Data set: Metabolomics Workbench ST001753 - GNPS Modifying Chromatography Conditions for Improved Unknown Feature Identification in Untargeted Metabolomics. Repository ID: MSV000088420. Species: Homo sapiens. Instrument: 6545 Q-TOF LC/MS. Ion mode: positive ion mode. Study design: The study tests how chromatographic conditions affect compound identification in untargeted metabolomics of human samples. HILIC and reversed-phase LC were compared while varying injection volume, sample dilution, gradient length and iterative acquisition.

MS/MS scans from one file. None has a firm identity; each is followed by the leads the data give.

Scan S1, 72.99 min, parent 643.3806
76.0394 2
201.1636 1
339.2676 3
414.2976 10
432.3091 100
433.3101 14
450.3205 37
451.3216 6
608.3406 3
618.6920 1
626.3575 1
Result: Ion C32H55N2O11+, likely [M+NH4]+ of C32H51NO11; structure open. Likely class: Steroids and steroid derivatives. Estimated probability 0.87.
Structure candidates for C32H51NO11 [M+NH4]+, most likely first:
- 0.18 Glycochenodeoxycholic acid 3-glucuronide, CC(CCC(=O)NCC(=O)O)C1CCC2C3C(O)CC4CC(OC5OC(C(=O)O)C(O)C(O)C5O)CCC4(C)C3CCC12C
- 0.07 CC(CCC(=O)NCC(=O)O)C1CCC2C3CCC4CC(OC5OC(C(=O)O)C(O)C(O)C5O)CCC4(C)C3CC(O)C12C (in silico)
- 0.75 not listed

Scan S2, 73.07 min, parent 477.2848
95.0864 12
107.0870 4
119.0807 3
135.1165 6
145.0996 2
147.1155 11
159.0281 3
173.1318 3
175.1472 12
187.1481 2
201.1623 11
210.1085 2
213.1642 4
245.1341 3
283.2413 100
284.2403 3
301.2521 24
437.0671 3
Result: Precursor loses C6H8O6 to 301.2521. Fragments: 301.2521 C21H33O+, 283.2413 C21H31+, 213.1642 C16H21+, 175.1472 C13H19+, 135.1165 C10H15+. Best ion formula, uncertain: C27H41O7+. Estimated probability 0.72.

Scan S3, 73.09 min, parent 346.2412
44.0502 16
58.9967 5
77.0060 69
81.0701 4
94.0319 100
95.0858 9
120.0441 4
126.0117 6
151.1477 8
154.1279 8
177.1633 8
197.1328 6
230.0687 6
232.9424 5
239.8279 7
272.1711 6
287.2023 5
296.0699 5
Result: Peaks explained: 94.0319 C2H8NOS+, 77.0060 C2H5OS+. Best ion formula, uncertain: C18H36NO3S+. Estimated probability 0.78.

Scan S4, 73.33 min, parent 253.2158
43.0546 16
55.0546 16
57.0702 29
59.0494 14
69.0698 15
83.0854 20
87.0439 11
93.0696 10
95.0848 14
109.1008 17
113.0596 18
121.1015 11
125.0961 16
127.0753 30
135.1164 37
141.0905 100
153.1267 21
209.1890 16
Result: Ion C16H29O2+, likely [M+H]+ of C16H28O2; structure open. Estimated probability 0.78.

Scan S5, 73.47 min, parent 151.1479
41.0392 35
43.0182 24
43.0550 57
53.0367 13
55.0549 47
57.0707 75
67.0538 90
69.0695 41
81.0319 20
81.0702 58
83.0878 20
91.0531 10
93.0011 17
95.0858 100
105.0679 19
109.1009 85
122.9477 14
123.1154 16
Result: Precursor loses C2H4 to 123.1154, C3H6 to 109.1009, C4H8 to 95.0858. Best ion formula, uncertain: C11H19+. This spectrum alone may not be enough to confirm it. Estimated probability 0.81.

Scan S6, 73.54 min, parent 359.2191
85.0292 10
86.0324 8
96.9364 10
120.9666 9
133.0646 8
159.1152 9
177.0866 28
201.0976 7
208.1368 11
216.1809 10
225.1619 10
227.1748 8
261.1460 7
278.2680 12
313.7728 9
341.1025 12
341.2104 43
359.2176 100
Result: Best ion formula, uncertain: C20H32NaO4+.

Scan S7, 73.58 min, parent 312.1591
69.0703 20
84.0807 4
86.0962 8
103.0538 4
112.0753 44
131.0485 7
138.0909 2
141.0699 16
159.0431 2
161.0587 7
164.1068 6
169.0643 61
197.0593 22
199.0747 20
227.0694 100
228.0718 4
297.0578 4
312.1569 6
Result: [M+H]+ of C19H21NO3, probably Piperettine, O=C(C=CC=CC=Cc1ccc2c(c1)OCO2)N1CCCCC1. Likely class: Benzodioxoles. Estimated probability 0.72.
Structure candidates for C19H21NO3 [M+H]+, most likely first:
- 0.72 Piperettine, O=C(C=CC=CC=Cc1ccc2c(c1)OCO2)N1CCCCC1
- 0.28 not listed

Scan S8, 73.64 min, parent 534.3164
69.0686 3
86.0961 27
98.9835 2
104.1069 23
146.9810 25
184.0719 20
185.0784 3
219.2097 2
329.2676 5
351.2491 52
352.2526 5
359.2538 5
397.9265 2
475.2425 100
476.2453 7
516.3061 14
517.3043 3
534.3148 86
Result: Precursor loses H2O to 516.3061, C3H9N to 475.2425. A weak lead: LPC 16:0;O, C24H50NO8P, [M+Na]+. Estimated probability 0.91.

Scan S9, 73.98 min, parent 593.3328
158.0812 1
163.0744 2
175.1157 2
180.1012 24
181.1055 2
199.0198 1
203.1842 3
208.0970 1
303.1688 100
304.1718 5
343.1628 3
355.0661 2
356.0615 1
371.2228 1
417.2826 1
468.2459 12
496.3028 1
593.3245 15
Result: Main product ions: 468.2459 C26H34N3O5+, 303.1688 C17H23N2O3+, 180.1012 C10H14NO2+. [M+H]+ of C33H44N4O6, probably Urobilinogen, CCC1=C(C)C(Cc2[nH]c(Cc3[nH]c(CC4NC(=O)C(C)=C4CC)c(C)c3CCC(=O)O)c(CCC(=O)O)c2C)NC1=O. Likely class: Tetrapyrroles and derivatives. Estimated probability 0.71.
Structure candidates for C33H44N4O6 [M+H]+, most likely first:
- 0.71 Urobilinogen, CCC1=C(C)C(Cc2[nH]c(Cc3[nH]c(CC4NC(=O)C(C)=C4CC)c(C)c3CCC(=O)O)c(CCC(=O)O)c2C)NC1=O
- 0.06 CCC1=C(C)C(Cc2[nH]c(Cc3[nH]c(CC4NC(=O)C(CC)=C4C)c(C)c3CCC(=O)O)c(CCC(=O)O)c2C)NC1=O
- 0.23 not listed

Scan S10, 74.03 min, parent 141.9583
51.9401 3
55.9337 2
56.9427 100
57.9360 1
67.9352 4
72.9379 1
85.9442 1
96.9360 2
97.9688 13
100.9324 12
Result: Reads as inorganic or metal-containing ion. Estimated probability 0.80.

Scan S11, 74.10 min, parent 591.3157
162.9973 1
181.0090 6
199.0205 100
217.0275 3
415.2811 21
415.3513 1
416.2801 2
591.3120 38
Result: Precursor loses C6H8O6 to 415.2811. Fragments: 415.2811 C24H40NaO4+, 199.0205 C6H8NaO6+. [M+Na]+ of C30H48O10; a weak lead is chenodeoxycholoyl-24-O-(beta-glucuronate), CC(CCC(=O)OC1OC(C(=O)O)C(O)C(O)C1O)C1CCC2C3C(O)CC4CC(O)CCC4(C)C3CCC12C or something close to it. Likely class: Steroids and steroid derivatives. Estimated probability 0.51.
Structure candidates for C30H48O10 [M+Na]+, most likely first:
- 0.24 chenodeoxycholoyl-24-O-(beta-glucuronate), CC(CCC(=O)OC1OC(C(=O)O)C(O)C(O)C1O)C1CCC2C3C(O)CC4CC(O)CCC4(C)C3CCC12C
- 0.07 CC(CCC(=O)O)C1CCC2C3C(O)CC4CC(OC5OC(C(=O)O)C(O)C(O)C5O)CCC4(C)C3CCC12C
- 0.06 hyodeoxycholoyl-24-O-(beta-glucuronate), CC(CCC(=O)OC1OC(C(=O)O)C(O)C(O)C1O)C1CCC2C3CC(O)C4CC(O)CCC4(C)C3CCC12C
- 0.05 hyodeoxycholate 6-O-(beta-glucuronate), CC(CCC(=O)O)C1CCC2C3CC(OC4OC(C(=O)O)C(O)C(O)C4O)C4CC(O)CCC4(C)C3CCC12C
- 0.58 not listed

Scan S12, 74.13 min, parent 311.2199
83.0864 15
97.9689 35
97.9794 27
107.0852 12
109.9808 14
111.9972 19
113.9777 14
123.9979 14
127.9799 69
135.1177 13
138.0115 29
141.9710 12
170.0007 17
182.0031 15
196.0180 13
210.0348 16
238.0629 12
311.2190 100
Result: By mass alone: 107.0852 C8H11+. Formula: undetermined. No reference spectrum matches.

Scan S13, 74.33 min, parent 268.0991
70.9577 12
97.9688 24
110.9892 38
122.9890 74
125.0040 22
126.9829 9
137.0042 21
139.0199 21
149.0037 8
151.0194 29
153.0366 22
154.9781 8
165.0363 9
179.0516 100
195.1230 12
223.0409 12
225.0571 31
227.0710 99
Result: Reads as iron adduct ion (FeC12H22NO2+). Estimated probability 0.95.

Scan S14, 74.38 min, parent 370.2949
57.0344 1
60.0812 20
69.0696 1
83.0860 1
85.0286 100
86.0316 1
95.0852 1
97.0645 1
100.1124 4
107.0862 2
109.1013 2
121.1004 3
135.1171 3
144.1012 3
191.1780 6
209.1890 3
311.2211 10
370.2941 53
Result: Ion C21H40NO4+, likely [M]+ of C21H40NO4; structure open. Likely class: Fatty Acyls. Estimated probability 0.88.

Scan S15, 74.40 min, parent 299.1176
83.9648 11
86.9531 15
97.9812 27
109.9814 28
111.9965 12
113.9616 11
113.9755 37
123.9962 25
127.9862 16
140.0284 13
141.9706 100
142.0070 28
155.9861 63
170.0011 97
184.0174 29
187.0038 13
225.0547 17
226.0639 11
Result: Reads as iron adduct ion (FeC13H25NO3+). Estimated probability 0.93.

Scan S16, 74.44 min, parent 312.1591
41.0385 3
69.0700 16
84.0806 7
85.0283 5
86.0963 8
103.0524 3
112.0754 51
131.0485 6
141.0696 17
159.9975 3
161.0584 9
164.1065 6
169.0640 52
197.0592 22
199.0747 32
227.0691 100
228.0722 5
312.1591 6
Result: Fragments: 227.0691 C14H11O3+, 199.0747 C13H11O2+, 197.0592 C13H9O2+, 169.0640 C12H9O+, 141.0696 C11H9+, 112.0754 C6H10NO+. [M+H]+ of C19H21NO3, probably Piperettine, O=C(C=CC=CC=Cc1ccc2c(c1)OCO2)N1CCCCC1. Likely class: Benzodioxoles. Estimated probability 0.71.
Structure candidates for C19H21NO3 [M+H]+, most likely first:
- 0.71 Piperettine, O=C(C=CC=CC=Cc1ccc2c(c1)OCO2)N1CCCCC1
- 0.29 not listed

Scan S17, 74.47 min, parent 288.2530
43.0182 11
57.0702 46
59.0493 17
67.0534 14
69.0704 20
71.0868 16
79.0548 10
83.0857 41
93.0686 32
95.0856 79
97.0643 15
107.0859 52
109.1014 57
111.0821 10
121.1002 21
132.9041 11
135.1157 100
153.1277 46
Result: Ion C16H34NO3+, likely [M+NH4]+ of C16H30O3; structure open. Estimated probability 0.87.
Structure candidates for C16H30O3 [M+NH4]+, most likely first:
- 0.18 7-(2-hydroxyethoxy)-2,4,7,9-tetramethyldec-5-yn-4-ol, CC(C)CC(C)(O)C#CC(C)(CC(C)C)OCCO
- 0.82 not listed

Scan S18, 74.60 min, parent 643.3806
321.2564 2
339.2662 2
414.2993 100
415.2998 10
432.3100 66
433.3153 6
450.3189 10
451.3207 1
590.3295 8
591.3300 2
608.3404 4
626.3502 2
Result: [M+NH4]+ of C32H51NO11; a weak lead is Glycochenodeoxycholic acid 3-glucuronide, CC(CCC(=O)NCC(=O)O)C1CCC2C3C(O)CC4CC(OC5OC(C(=O)O)C(O)C(O)C5O)CCC4(C)C3CCC12C or something close to it. Likely class: Steroids and steroid derivatives. Estimated probability 0.50.
Structure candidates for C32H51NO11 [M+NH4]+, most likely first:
- 0.50 Glycochenodeoxycholic acid 3-glucuronide, CC(CCC(=O)NCC(=O)O)C1CCC2C3C(O)CC4CC(OC5OC(C(=O)O)C(O)C(O)C5O)CCC4(C)C3CCC12C
- 0.03 CC(CCC(=O)NCC(=O)O)C1CCC2C3CCC4CC(OC5OC(C(=O)O)C(O)C(O)C5O)CCC4(C)C3CC(O)C12C (in silico)
- 0.47 not listed

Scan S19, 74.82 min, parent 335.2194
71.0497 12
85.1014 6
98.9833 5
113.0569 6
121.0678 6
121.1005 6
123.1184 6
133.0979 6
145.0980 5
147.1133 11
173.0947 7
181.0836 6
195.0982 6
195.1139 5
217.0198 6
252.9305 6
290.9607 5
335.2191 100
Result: Best ion formula, uncertain: C18H32NaO4+.

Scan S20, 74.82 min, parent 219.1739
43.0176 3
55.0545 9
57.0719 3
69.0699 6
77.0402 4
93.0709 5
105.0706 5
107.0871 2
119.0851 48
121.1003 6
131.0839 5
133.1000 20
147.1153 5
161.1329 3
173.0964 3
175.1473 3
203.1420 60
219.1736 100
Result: Assigned ions: 203.1420 C14H19O+, 133.1000 C10H13+, 119.0851 C9H11+. Tentatively 3,5-Di-tert-butyl-4-hydroxybenzyl alcohol, CC(C)(C)c1cc(CO)cc(C(C)(C)C)c1O (C15H24O2, [M+H-H2O]+). Likely class: Benzene and substituted derivatives. Estimated probability 0.63.
Structure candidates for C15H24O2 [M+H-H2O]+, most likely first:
- 0.63 3,5-Di-tert-butyl-4-hydroxybenzyl alcohol, CC(C)(C)c1cc(CO)cc(C(C)(C)C)c1O
- 0.03 2,6-di-tert-butyl-4-methoxyphenol, COc1cc(C(C)(C)C)c(O)c(C(C)(C)C)c1
- 0.34 not listed

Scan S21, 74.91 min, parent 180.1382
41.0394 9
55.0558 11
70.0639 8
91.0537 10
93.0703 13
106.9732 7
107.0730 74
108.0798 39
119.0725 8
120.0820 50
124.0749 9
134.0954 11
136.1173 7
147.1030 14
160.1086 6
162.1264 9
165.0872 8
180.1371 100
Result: Precursor loses H2O to 162.1264, C2H6O to 134.0954, C4H8 to 124.0749. Best ion formula, uncertain: C11H18NO+. This spectrum alone may not be enough to confirm it. Estimated probability 0.84.

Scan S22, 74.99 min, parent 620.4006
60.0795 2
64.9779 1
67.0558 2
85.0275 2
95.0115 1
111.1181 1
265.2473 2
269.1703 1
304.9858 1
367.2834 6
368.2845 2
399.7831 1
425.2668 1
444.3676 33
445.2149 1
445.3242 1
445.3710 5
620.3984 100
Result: Precursor loses C6H8O6 to 444.3676. By mass alone: 85.0275 C4H5O2+. Formula: undetermined. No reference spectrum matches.

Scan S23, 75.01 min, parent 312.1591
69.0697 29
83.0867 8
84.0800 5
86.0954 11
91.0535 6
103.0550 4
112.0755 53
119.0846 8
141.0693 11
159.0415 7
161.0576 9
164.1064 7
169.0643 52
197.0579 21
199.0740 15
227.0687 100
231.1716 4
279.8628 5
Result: Tentatively Piperettine, O=C(C=CC=CC=Cc1ccc2c(c1)OCO2)N1CCCCC1 (C19H21NO3, [M+H]+). Likely class: Benzodioxoles. Estimated probability 0.69.
Structure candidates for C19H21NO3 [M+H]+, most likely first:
- 0.69 Piperettine, O=C(C=CC=CC=Cc1ccc2c(c1)OCO2)N1CCCCC1
- 0.31 not listed

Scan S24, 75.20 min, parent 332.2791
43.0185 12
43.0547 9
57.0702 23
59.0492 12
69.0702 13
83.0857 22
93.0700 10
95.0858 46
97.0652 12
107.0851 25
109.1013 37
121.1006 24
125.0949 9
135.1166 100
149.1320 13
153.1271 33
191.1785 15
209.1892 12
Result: Fragment formulas: 135.1166 C10H15+, 95.0858 C7H11+. Ion C18H38NO4+, likely [M+NH4]+ of C18H34O4; structure open. Estimated probability 0.87.
Structure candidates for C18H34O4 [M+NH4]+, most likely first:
- 0.29 CC(C)CC(C)(C#CC(C)(CC(C)C)OCCO)OCCO
- 0.71 not listed

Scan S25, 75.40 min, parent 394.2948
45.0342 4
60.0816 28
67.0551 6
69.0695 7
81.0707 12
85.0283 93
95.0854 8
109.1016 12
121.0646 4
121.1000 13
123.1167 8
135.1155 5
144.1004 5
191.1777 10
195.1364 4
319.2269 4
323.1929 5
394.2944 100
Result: By mass alone: 123.1167 C9H15+, 109.1016 C8H13+, 95.0854 C7H11+, 85.0283 C4H5O2+, 69.0695 C5H9+. Commonly read as 85.0283 (the acylcarnitine marker), though other structures fit. Ranked ion formulas (unconfirmed): C23H40NO4+ (46% of fragment height). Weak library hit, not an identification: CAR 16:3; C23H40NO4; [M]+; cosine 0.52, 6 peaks.
